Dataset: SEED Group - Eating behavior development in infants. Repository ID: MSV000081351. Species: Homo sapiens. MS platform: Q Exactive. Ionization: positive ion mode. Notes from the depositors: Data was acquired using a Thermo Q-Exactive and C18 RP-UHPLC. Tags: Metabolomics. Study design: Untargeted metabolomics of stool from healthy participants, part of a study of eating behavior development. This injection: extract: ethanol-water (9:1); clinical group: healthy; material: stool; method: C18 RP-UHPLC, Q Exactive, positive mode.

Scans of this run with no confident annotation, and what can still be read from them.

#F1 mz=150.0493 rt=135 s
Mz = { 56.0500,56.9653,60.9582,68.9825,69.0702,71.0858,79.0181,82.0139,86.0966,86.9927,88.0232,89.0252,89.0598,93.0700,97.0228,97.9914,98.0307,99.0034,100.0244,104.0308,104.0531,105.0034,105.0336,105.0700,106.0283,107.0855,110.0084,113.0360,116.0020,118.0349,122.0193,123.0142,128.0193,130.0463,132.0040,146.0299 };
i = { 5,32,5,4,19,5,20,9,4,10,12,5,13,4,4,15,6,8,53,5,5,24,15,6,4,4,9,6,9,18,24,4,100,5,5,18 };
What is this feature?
Losses from the precursor: C2H4 to 122.0193. Fragments with one fitting formula: 105.0700 C8H9+. No formula scored well. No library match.

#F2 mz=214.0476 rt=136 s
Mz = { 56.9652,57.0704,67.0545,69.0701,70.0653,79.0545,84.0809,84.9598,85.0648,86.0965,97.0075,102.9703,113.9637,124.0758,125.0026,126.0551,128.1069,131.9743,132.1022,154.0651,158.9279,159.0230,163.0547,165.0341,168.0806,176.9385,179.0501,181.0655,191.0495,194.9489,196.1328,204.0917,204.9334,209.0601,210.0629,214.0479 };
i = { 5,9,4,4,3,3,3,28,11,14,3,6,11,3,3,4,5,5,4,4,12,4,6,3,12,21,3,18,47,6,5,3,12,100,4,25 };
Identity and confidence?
Ion formula probably C10H9NNaO3+. This ion alone may not settle the call. Some main peaks are unassigned, so the spectrum may be mixed.

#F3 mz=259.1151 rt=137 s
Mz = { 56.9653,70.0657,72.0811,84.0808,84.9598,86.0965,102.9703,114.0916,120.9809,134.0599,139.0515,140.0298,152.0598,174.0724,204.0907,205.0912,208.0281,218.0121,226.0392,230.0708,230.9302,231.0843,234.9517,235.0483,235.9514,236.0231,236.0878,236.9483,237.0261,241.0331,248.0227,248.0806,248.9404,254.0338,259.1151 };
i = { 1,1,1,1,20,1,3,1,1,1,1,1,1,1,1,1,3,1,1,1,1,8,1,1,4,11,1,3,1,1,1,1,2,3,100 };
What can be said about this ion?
Composition C10H20NaO6+; not identified further. This ion alone may not settle the call.

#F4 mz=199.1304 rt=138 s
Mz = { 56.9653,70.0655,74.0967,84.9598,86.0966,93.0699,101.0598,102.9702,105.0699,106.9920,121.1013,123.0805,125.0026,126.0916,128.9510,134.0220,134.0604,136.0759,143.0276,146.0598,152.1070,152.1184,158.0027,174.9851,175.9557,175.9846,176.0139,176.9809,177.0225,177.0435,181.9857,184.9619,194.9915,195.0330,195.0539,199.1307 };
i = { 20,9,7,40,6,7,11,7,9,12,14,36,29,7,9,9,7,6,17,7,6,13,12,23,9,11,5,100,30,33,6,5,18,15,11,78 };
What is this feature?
Fragments with one fitting formula: 126.0916 C7H12NO+, 123.0805 C8H11O+, 74.0967 C4H12N+. No formula scored well. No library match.

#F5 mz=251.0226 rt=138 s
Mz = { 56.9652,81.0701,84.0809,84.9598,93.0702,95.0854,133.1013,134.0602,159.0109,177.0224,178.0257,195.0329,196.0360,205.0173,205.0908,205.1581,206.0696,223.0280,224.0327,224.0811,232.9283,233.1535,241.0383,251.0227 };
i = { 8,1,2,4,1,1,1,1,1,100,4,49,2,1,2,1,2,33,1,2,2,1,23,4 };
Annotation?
Reads as calcium adduct ion (CaC10H11O5+).

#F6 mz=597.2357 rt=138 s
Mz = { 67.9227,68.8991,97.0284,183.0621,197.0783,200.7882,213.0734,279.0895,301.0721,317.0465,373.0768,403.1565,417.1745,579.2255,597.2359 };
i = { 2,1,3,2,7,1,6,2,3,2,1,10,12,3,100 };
ann = ["","","C5H5O2+","C7H12NaO4+","C8H14NaO4+","","C8H14NaO5+","","C16H13O6+","C10H14NaO10+","","C16H28NaO10+","C17H30NaO10+","C23H40NaO15+","C23H42NaO16+ (precursor)"]
Best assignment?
Ion formula probably C23H42NaO16+. This ion alone may not settle the call.

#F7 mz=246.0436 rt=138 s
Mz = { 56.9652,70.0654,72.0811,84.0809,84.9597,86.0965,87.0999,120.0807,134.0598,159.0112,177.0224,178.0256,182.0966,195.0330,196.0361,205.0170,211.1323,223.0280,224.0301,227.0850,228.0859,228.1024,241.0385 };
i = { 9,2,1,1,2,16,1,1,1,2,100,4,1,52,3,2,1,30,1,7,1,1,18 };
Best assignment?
Reads as calcium adduct ion (CaC11H12NO3+).

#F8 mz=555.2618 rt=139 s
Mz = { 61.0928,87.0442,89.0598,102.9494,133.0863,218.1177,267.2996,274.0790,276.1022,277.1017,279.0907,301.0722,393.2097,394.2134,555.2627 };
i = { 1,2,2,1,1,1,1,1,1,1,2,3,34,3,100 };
ann = ["","C4H7O2+","C4H9O2+","","","","","","","","","","C16H34NaO9+","","C22H44NaO14+ (precursor)"]
Annotation?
C22H44NaO14+; most likely C22H44O14 as [M+Na]+. No structure assigned.
Structure candidates for C22H44O14 [M+Na]+, most likely first: 18% OCCOCCOCCOCCOCCOCCOCCOCCOC1OC(CO)C(O)C(O)C1O (in silico); 82% something else

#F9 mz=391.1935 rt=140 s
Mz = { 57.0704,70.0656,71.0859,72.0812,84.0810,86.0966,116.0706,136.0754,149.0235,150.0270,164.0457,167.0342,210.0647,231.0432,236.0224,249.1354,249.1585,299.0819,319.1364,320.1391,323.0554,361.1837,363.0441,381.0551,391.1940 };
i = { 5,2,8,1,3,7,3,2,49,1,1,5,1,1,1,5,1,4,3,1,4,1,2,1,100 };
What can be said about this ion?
Fragments with one fitting formula: 116.0706 C5H10NO2+, 86.0966 C5H12N+, 84.0810 C5H10N+, 71.0859 C5H11+, 57.0704 C4H9+. No formula scored well. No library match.

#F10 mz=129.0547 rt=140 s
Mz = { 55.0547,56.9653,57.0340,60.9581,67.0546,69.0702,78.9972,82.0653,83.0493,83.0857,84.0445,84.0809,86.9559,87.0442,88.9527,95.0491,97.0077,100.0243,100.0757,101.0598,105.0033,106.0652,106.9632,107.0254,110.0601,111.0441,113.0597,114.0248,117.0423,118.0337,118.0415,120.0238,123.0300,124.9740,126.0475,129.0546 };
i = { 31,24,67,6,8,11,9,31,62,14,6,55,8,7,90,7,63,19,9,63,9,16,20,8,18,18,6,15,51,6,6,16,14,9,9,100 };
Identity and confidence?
Losses from the precursor: H2O to 111.0441, CO to 101.0598, CH2O2 to 83.0493, C2H2O3 to 55.0547. Fragments with one fitting formula: 113.0597 C6H9O2+, 111.0441 C6H7O2+, 106.0652 C7H8N+, 101.0598 C5H9O2+, 95.0491 C6H7O+, 87.0442 C4H7O2+, 84.0445 C4H6NO+, 83.0493 C5H7O+, 69.0702 C5H9+, 67.0546 C5H7+, 57.0340 C3H5O+, 55.0547 C4H7+. No formula scored well. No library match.

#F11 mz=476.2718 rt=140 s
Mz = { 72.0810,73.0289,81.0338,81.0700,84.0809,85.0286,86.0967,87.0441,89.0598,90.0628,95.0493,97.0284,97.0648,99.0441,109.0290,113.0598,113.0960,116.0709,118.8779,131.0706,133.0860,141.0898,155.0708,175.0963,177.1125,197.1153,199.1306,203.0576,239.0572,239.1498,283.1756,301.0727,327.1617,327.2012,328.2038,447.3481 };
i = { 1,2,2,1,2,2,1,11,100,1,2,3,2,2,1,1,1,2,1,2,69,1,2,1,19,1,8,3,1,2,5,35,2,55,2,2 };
ann = ["","","","","","","","C4H7O2+","C4H9O2+","","","","","","","","","","","","","","","","C8H17O4+","","","","","","C12H27O7+","","","C14H31O8+","",""]
Which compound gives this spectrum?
C19H42NO12+; most likely C19H38O12 as [M+NH4]+. No structure assigned.
Structure candidates for C19H38O12 [M+NH4]+, most likely first: 14% OCCOCCOCCOCCOCCOCCOCCOC1OCC(O)C(O)C1O (in silico); 3% OCCOCCOCCOCCOCCOCCOCCOC1OC(CO)C(O)C1O (in silico); 83% something else

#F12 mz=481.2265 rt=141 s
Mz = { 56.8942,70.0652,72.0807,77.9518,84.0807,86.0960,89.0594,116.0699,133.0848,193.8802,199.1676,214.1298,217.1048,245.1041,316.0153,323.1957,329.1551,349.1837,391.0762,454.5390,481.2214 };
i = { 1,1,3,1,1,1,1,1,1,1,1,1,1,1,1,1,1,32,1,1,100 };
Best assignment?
Losses from the precursor: C5H8O4 to 349.1837. Fragments with one fitting formula: 72.0807 C4H10N+. No formula scored well. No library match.

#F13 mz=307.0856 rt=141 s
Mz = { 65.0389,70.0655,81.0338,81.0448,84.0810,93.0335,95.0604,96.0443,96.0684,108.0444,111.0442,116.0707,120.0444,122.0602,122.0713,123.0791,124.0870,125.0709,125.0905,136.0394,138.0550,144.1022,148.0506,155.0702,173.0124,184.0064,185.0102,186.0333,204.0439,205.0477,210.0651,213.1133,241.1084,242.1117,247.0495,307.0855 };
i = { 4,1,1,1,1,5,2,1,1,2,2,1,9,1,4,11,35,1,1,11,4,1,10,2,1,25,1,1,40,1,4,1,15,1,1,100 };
ann = ["C5H5+","","","","","C6H5O+","C5H7N2+","","","C6H6NO+","C6H7O2+","","C7H6NO+","","C6H8N3+","C6H9N3+•","C6H10N3+","","","C7H6NO2+","C7H8NO2+","","C7H6N3O+","C8H11O3+","","C7H6NO3S+","","","C6H10N3O3S+","","","","C13H13N4O+","","","C13H15N4O3S+ (precursor)"]
Which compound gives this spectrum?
[M+H]+ of C13H14N4O3S, probably Cc1cc(C)nc(NS(=O)(=O)c2ccc(NC=O)cc2)n1. Class: Benzene and substituted derivatives.
Structure candidates for C13H14N4O3S [M+H]+, most likely first: 73% Cc1cc(C)nc(NS(=O)(=O)c2ccc(NC=O)cc2)n1; 27% something else

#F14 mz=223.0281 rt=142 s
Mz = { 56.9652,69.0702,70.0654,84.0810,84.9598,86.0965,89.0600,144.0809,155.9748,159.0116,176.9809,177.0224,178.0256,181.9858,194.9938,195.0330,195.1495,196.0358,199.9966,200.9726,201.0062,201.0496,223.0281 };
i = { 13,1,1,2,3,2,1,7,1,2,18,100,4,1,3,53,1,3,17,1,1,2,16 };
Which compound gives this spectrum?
Reads as calcium adduct ion (CaC9H11O4+).

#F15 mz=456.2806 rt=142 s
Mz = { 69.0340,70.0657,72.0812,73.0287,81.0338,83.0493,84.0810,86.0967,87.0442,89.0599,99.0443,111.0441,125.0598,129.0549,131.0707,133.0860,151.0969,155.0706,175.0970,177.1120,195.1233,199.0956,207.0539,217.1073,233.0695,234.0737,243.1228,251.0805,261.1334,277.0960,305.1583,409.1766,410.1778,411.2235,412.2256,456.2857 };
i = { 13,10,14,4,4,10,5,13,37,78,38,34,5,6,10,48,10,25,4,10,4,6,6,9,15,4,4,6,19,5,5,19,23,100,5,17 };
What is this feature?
Losses from the precursor: C2H7N to 411.2235. Formula candidates: C20H42NO10+ 0.56. Under C20H42NO10+: fragment formulas: 411.2235 C18H35O10+, 243.1228 C12H19O5+, 217.1073 C10H17O5+, 199.0956 C10H15O4+, 195.1233 C8H19O5+, 177.1120 C8H17O4+, 175.0970 C8H15O4+, 155.0706 C8H11O3+, 151.0969 C6H15O4+, 131.0707 C6H11O3+, 129.0549 C6H9O3+, 125.0598 C7H9O2+, 111.0441 C6H7O2+, 99.0443 C5H7O2+, 89.0599 C4H9O2+, 87.0442 C4H7O2+, 83.0493 C5H7O+, 73.0287 C3H5O2+, 69.0340 C4H5O+. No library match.

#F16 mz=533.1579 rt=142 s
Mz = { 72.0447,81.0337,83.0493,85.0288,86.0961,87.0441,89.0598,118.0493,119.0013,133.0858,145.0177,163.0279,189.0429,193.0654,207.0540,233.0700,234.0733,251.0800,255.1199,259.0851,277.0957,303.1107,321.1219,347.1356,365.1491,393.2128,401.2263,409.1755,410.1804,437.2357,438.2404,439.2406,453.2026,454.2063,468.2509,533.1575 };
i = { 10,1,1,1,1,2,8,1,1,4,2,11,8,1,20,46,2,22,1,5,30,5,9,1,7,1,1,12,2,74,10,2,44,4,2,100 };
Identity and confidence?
Losses from the precursor: SO3 to 453.2026. Fragments with one fitting formula: 89.0598 C4H9O2+, 72.0447 C3H6NO+. No formula scored well. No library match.
